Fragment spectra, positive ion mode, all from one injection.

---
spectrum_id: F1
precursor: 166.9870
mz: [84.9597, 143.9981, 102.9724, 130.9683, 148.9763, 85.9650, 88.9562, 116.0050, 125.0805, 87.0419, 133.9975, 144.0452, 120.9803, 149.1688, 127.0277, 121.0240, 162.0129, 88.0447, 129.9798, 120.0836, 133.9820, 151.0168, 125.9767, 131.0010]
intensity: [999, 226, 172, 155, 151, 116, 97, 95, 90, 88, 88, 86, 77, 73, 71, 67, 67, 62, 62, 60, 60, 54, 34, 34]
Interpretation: Likely inorganic or metal-containing ion. A better scan would help confirm this. Estimated probability 0.78. Observed at 117 s.

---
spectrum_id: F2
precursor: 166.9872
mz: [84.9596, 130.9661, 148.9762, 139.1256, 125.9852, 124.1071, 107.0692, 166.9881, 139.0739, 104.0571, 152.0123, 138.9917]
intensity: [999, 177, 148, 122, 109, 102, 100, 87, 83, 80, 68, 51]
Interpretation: Likely inorganic or metal-containing ion. Estimated probability 0.80. Observed at 118 s.

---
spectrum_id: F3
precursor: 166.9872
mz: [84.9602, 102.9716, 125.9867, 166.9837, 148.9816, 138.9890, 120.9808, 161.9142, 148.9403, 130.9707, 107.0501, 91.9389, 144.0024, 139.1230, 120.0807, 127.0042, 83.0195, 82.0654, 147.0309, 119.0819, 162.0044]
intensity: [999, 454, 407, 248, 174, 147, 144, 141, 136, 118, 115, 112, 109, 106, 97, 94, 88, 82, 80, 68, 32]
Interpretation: Likely inorganic or metal-containing ion. A better scan would help confirm this. Estimated probability 0.76. Observed at 119 s.

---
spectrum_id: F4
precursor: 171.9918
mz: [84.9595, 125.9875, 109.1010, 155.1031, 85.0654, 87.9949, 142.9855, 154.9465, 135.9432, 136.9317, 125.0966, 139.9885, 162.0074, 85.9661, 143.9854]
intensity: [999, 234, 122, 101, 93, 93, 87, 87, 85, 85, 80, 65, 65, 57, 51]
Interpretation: Likely inorganic or metal-containing ion. Estimated probability 0.65. Observed at 123 s.

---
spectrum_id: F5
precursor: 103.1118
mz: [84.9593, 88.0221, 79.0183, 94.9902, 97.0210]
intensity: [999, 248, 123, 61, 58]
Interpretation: C6H15O+; most likely C6H14O as [M+H]+. No structure assigned. Some main peaks are unassigned, so the spectrum may be mixed. Observed at 123 s.

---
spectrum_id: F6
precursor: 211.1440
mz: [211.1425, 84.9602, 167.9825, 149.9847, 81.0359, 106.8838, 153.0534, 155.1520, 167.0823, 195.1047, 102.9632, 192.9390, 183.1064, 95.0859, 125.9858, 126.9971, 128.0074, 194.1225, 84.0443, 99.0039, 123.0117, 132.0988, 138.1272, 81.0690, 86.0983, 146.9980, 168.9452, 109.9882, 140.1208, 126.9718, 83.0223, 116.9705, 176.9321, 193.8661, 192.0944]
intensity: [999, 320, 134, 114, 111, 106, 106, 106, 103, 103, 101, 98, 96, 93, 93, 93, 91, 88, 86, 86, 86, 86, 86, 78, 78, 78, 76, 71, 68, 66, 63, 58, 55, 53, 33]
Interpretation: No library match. No confident formula. Small ions: 138.1272 C9H16N+, 95.0859 C7H11+, 84.0443 C4H6NO+. Observed at 124 s.

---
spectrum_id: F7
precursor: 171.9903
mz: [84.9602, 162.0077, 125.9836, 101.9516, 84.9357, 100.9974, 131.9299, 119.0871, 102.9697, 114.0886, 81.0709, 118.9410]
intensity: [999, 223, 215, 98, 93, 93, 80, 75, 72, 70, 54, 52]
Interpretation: Likely inorganic or metal-containing ion. Estimated probability 0.65. Observed at 127 s.

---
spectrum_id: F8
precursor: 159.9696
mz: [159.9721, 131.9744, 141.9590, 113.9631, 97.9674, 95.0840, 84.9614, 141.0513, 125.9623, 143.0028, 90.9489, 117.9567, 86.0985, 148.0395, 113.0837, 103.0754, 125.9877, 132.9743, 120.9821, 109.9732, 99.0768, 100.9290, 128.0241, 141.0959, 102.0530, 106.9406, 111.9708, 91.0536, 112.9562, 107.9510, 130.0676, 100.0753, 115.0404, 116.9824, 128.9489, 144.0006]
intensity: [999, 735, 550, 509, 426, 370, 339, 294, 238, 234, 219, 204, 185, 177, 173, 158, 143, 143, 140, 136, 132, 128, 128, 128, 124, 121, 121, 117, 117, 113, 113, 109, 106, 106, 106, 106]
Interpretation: Likely inorganic or metal-containing ion. Estimated probability 0.65. Observed at 132 s.

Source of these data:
Acquired on: maXis
Run type: blank
Study: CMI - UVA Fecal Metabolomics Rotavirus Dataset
